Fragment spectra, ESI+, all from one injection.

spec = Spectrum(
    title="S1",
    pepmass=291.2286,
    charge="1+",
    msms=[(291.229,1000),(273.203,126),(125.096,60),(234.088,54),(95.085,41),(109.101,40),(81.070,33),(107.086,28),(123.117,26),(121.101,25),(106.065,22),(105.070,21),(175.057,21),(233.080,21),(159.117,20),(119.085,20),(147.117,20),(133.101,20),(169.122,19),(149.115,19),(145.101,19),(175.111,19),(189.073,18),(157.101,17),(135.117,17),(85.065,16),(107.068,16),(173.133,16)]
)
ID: Fragments with one fitting formula: 169.122 C10H17O2+, 125.096 C8H13O+, 123.117 C9H15+, 109.101 C8H13+, 95.085 C7H11+, 85.065 C5H9O+, 81.070 C6H9+. Formula: undetermined. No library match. RT = 10.5 min

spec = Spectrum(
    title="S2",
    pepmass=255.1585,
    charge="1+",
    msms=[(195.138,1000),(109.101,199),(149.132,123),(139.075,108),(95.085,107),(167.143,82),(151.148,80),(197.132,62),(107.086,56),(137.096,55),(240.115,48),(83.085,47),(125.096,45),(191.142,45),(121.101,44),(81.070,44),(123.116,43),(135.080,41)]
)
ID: Fragments with one fitting formula: 167.143 C11H19O+, 151.148 C11H19+, 149.132 C11H17+, 137.096 C9H13O+, 109.101 C8H13+, 107.086 C8H11+, 95.085 C7H11+. Formula: undetermined. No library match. RT = 10.5 min

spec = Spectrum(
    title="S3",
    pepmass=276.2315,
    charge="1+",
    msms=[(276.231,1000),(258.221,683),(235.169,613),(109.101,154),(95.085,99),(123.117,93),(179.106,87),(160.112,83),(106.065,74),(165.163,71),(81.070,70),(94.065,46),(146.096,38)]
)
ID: Fragments with one fitting formula: 165.163 C12H21+, 160.112 C11H14N+, 146.096 C10H12N+, 123.117 C9H15+, 109.101 C8H13+, 106.065 C7H8N+, 95.085 C7H11+, 94.065 C6H8N+, 81.070 C6H9+. Formula: undetermined. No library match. RT = 10.6 min

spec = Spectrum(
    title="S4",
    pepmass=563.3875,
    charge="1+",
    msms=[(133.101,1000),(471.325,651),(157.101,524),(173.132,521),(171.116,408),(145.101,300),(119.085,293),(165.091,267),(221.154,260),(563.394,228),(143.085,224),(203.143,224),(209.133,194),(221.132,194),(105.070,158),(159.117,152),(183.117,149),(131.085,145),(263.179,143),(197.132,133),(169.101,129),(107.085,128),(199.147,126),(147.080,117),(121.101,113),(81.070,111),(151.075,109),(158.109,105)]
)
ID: Fragments with one fitting formula: 173.132 C13H17+, 171.116 C13H15+, 169.101 C13H13+, 165.091 C10H13O2+, 159.117 C12H15+, 157.101 C12H13+, 143.085 C11H11+, 131.085 C10H11+, 121.101 C9H13+, 119.085 C9H11+, 107.085 C8H11+, 105.070 C8H9+, 81.070 C6H9+. Formula: undetermined. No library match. RT = 10.6 min

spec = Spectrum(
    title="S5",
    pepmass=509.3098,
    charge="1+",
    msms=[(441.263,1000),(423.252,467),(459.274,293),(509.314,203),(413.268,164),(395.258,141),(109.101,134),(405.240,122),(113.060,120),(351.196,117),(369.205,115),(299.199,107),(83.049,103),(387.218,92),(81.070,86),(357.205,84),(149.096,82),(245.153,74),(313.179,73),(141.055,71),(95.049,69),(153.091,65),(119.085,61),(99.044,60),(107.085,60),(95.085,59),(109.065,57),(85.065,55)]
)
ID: Fragments with one fitting formula: 149.096 C10H13O+, 141.055 C7H9O3+, 119.085 C9H11+, 113.060 C6H9O2+, 109.101 C8H13+, 109.065 C7H9O+, 107.085 C8H11+, 99.044 C5H7O2+, 95.085 C7H11+, 95.049 C6H7O+, 85.065 C5H9O+, 83.049 C5H7O+, 81.070 C6H9+. Formula: undetermined. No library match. RT = 10.6 min

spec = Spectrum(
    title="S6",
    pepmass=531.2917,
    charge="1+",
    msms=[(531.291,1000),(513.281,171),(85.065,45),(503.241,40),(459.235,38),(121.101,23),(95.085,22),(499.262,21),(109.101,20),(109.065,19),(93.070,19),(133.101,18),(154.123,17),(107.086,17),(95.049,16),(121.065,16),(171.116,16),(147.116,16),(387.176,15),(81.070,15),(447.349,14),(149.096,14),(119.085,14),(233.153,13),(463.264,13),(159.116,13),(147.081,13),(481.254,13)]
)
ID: Fragments with one fitting formula: 171.116 C13H15+, 159.116 C12H15+, 154.123 C9H16NO+, 149.096 C10H13O+, 121.101 C9H13+, 121.065 C8H9O+, 119.085 C9H11+, 109.101 C8H13+, 109.065 C7H9O+, 107.086 C8H11+, 95.085 C7H11+, 95.049 C6H7O+, 93.070 C7H9+, 85.065 C5H9O+, 81.070 C6H9+. Formula: undetermined. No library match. RT = 10.6 min

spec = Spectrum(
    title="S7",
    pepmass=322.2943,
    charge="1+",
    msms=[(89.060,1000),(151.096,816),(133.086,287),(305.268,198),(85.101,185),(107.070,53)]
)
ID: Fragments with one fitting formula: 151.096 C6H15O4+, 107.070 C4H11O3+, 89.060 C4H9O2+, 85.101 C6H13+. Formula: undetermined. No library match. RT = 10.7 min

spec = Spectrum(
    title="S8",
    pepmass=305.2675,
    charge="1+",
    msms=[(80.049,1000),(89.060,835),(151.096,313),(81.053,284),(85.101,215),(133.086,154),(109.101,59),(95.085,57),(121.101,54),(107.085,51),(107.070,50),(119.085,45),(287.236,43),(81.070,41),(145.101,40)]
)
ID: Fragments with one fitting formula: 151.096 C6H15O4+, 95.085 C7H11+, 89.060 C4H9O2+, 85.101 C6H13+, 80.049 C5H6N+. Formula: undetermined. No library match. RT = 10.7 min

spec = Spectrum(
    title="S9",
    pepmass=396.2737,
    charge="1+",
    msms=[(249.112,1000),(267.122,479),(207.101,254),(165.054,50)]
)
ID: Formula: undetermined. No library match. RT = 10.7 min

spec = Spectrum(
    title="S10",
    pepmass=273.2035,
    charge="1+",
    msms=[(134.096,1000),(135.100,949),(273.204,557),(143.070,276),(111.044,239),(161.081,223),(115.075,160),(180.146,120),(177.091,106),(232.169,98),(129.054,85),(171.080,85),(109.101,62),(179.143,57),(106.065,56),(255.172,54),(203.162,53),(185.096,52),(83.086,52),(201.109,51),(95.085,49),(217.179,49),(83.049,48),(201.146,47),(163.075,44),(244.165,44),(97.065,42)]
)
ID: Fragments with one fitting formula: 134.096 C9H12N+, 106.065 C7H8N+. Formula: undetermined. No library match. RT = 10.7 min

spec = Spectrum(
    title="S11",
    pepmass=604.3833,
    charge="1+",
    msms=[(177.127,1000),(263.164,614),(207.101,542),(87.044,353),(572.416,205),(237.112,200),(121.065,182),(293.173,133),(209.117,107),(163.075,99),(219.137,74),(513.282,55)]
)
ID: Fragments with one fitting formula: 121.065 C8H9O+, 87.044 C4H7O2+. Formula: undetermined. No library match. RT = 10.8 min

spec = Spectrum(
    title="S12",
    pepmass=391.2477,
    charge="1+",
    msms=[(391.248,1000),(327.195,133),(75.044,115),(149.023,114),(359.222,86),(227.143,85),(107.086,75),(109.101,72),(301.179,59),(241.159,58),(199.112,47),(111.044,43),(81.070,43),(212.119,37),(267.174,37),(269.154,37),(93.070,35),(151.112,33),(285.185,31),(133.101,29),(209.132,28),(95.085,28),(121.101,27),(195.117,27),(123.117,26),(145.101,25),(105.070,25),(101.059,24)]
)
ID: Fragments with one fitting formula: 151.112 C10H15O+, 123.117 C9H15+, 121.101 C9H13+, 111.044 C6H7O2+, 109.101 C8H13+, 107.086 C8H11+, 105.070 C8H9+, 101.059 C5H9O2+, 95.085 C7H11+, 93.070 C7H9+, 81.070 C6H9+, 75.044 C3H7O2+. Formula: undetermined. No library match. RT = 10.8 min

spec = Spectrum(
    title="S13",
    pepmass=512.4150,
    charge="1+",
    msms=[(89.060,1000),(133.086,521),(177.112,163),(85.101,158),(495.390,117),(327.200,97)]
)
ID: Fragments with one fitting formula: 89.060 C4H9O2+, 85.101 C6H13+. Formula: undetermined. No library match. RT = 10.9 min

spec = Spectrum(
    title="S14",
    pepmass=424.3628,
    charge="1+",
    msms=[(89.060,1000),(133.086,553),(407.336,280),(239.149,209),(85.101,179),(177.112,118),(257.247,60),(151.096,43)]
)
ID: Fragments with one fitting formula: 89.060 C4H9O2+, 85.101 C6H13+. Formula: undetermined. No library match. RT = 10.9 min

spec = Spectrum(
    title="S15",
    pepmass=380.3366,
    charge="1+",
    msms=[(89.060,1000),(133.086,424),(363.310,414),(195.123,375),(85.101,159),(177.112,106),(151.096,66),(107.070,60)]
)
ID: Fragments with one fitting formula: 151.096 C6H15O4+, 107.070 C4H11O3+, 89.060 C4H9O2+, 85.101 C6H13+. Formula: undetermined. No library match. RT = 10.9 min

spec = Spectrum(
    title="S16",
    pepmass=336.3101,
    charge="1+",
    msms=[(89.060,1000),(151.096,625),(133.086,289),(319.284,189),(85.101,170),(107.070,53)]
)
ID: Fragments with one fitting formula: 151.096 C6H15O4+, 107.070 C4H11O3+, 89.060 C4H9O2+, 85.101 C6H13+. Formula: undetermined. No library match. RT = 10.9 min

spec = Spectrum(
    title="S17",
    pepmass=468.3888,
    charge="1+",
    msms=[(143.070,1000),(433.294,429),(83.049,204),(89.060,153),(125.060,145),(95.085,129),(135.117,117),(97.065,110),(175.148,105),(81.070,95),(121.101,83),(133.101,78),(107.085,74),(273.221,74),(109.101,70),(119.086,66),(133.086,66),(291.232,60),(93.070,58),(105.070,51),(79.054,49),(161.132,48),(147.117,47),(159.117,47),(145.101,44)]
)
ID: Fragments with one fitting formula: 143.070 C7H11O3+, 135.117 C10H15+, 125.060 C7H9O2+, 121.101 C9H13+, 119.086 C9H11+, 109.101 C8H13+, 107.085 C8H11+, 105.070 C8H9+, 97.065 C6H9O+, 95.085 C7H11+, 93.070 C7H9+, 89.060 C4H9O2+, 83.049 C5H7O+, 81.070 C6H9+. Formula: undetermined. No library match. RT = 10.9 min

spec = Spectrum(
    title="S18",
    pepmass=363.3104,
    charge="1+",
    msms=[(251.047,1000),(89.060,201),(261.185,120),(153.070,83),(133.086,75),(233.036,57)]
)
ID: Fragments with one fitting formula: 89.060 C4H9O2+. Formula: undetermined. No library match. RT = 10.9 min

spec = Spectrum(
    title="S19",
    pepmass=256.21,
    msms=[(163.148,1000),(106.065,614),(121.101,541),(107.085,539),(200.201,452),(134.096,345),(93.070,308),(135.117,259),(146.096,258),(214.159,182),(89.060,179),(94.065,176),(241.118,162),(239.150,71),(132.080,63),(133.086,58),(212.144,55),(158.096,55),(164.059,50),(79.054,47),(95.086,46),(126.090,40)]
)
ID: Formula: undetermined. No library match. RT = 10.9 min
